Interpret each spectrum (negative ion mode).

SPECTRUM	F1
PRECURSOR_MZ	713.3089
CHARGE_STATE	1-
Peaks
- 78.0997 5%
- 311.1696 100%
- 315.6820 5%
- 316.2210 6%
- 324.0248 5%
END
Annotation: Candidate ion formulas, none certain: C40H45N2O10- (76% of fragment height). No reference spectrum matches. It comes off at 5.5 min. Energy setting: 30.

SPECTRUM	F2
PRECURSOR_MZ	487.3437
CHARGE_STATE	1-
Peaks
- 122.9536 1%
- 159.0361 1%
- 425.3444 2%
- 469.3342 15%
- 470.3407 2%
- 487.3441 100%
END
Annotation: Neutral losses: H2O to 469.3342. Tentatively uncaric acid, CC1CCC2(C(=O)O)CCC3(C)C(=CCC4C5(C)CCC(O)C(C)(C)C5C(O)CC43C)C2C1(C)O (C30H48O5, [M-H]-). Confidence 0.68. It comes off at 5.7 min. Energy setting: 30.
Ranked candidates for C30H48O5 [M-H]-: uncaric acid, CC1CCC2(C(=O)O)CCC3(C)C(=CCC4C5(C)CCC(O)C(C)(C)C5C(O)CC43C)C2C1(C)O (68%); CC1CCC2(C(=O)O)CCC3(C)C(=CCC4C5(C)CCC(O)(O)C(C)(C)C5CCC43C)C2C1(C)O (13%); not listed (19%)

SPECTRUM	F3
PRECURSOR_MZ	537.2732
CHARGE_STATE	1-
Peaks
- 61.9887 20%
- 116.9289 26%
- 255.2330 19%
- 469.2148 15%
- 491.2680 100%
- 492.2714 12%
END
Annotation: Neutral losses: CH2O2 to 491.2680. Best ion formula, uncertain: C29H37N4O6-. Confidence 0.52. It comes off at 6.0 min. Energy setting: 30.

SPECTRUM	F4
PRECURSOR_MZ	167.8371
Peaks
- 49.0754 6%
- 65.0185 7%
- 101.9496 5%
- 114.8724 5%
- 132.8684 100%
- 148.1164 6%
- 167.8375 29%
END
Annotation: Reads as inorganic or metal-containing ion. Confidence 0.65. It comes off at 6.0 min. Energy setting: 30.

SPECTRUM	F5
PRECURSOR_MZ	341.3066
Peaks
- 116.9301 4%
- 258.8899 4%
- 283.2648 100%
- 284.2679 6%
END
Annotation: C21H41O3-; most likely C21H42O3 as [M-H]-. No structure assigned. Class: Fatty Acyls. Confidence 0.75. It comes off at 5.8 min. Energy setting: 30.
Ranked candidates for C21H42O3 [M-H]-: Propylene glycol monostearate, CCCCCCCCCCCCCCCCCC(=O)OCC(C)O (16%); not listed (84%)

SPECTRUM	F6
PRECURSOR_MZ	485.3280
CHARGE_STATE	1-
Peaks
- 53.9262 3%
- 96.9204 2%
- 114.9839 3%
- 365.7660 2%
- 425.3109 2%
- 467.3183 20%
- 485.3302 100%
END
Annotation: Neutral losses: H2O to 467.3183. C30H45O5-; most likely C30H46O5 as [M-H]-. No structure assigned. Confidence 0.73. It comes off at 6.2 min. Energy setting: 30.

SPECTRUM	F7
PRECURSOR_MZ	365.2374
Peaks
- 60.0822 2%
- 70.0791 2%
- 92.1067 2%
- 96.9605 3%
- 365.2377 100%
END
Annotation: Best ion formula, uncertain: C18H37O5S-. Another ion of the same compound would help confirm this. Confidence 0.60. It comes off at 6.3 min. Energy setting: 30.

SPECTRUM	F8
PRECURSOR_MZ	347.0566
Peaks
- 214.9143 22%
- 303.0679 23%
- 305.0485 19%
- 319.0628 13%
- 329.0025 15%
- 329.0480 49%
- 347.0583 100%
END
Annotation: Neutral losses: CO to 319.0628, CO2 to 303.0679. Best ion formula, uncertain: C20H11O6-. This scan alone may not settle the call. It comes off at 5.5 min. Energy setting: 30.

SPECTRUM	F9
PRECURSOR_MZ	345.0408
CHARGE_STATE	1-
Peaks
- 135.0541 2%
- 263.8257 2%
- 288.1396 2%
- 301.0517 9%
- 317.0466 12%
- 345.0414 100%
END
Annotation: Neutral losses: CO to 317.0466, CO2 to 301.0517. C20H9O6-; most likely C20H10O6 as [M-H]-. No structure assigned. Confidence 0.79. It comes off at 6.2 min. Energy setting: 30.
Ranked candidates for C20H10O6 [M-H]-: 3,3'-Bisjuglone, O=C1C=C(C2=CC(=O)c3cccc(O)c3C2=O)C(=O)c2c(O)cccc21 (28%); O=C1C=C(C2=CC(=O)c3c(O)cccc3C2=O)C(=O)c2c(O)cccc21 (15%); O=C1C(O)=c2c(c3cc(O)c(=O)c4c(O)ccc2c4-3)-c2cccc(O)c21 (12%); O=C1C(C2=CC(=O)c3c(O)cccc3C2=O)=CC(=O)c2c(O)cccc21 (10%); not listed (35%)

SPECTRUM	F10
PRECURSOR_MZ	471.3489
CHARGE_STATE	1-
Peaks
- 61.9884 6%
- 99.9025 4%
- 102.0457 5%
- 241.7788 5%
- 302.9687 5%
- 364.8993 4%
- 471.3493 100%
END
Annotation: Best ion formula, uncertain: C30H47O4-. It comes off at 5.9 min. Energy setting: 30.

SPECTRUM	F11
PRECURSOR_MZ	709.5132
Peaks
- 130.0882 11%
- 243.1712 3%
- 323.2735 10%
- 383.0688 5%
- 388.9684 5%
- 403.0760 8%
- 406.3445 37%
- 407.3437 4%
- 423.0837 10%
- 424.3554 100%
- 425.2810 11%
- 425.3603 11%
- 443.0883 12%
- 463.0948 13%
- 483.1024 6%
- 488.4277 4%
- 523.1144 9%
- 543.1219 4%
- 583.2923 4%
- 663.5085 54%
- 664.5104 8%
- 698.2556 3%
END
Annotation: Neutral losses: CH2O2 to 663.5085. No confident formula. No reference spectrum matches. The spectrum may be mixed. It comes off at 6.4 min. Energy setting: 30.

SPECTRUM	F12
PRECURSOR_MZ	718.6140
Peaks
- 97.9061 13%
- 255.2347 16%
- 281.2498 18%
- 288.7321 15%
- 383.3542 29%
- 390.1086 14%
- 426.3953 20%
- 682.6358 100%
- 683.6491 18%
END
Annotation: Neutral losses: HCl to 682.6358. Fragments: 682.6358 C42H84NO5-, 426.3953 C26H52NO3-, 383.3542 C24H47O3-. Probably Cer 42:0;O4, C42H85NO5, as [M+Cl]-. Confidence 0.90. It comes off at 6.1 min. Energy setting: 30.

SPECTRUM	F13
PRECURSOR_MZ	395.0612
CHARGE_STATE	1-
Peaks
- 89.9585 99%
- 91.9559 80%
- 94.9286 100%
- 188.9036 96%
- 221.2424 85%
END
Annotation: Reads as inorganic or metal-containing ion. Confidence 0.65. It comes off at 5.7 min. Energy setting: 30.

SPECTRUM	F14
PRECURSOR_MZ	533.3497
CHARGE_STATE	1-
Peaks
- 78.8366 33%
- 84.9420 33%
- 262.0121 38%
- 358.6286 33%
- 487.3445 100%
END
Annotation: Neutral losses: CH2O2 to 487.3445. Ion formula C31H49O7-; adduct and structure open. It comes off at 5.7 min. Energy setting: 30.

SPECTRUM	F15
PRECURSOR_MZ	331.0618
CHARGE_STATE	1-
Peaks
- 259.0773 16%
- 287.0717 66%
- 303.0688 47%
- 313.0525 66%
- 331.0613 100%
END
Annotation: Neutral losses: CO2 to 287.0717. Fragment formulas: 287.0717 C19H11O3-, 259.0773 C18H11O2-. C20H11O5-; most likely C20H12O5 as [M-H]-. No structure assigned. Confidence 0.80. It comes off at 5.6 min. Energy setting: 30.

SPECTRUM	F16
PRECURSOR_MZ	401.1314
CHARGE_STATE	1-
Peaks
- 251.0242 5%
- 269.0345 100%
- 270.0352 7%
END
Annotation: Candidate ion formulas, none certain: C17H26N2O5PS- (100% of fragment height). The first would be C17H27N2O5PS as [M-H]-. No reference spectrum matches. It comes off at 6.3 min. Energy setting: 30.

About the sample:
Source: Staphylococcus xylosus
Instrument: Thermo Orbitrap Exploris 120
This injection: strain: isolate E63; method: negative ion mode; group: psychrophile; material: sterilized milk culture; treatment: psychrophilic isolate inoculated, 6.5 C for 10 days; chromatography: Reversed phase; ACQUITY UPLC HSS T3 (150 x 2.1mm,1.8um)
Project: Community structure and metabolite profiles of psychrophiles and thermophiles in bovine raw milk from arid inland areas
